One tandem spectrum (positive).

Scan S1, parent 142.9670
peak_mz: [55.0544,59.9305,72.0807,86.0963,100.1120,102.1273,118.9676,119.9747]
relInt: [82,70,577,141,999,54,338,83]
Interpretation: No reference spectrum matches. No confident formula. Observed at 1.0 min.

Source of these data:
Species: Mus musculus
Acquired on: Q Exactive
Material: cecum
Extract: 70% methanol
Project: BAAT knockout mouse metabolome
Keywords: Mouse, bile acid, BAAT
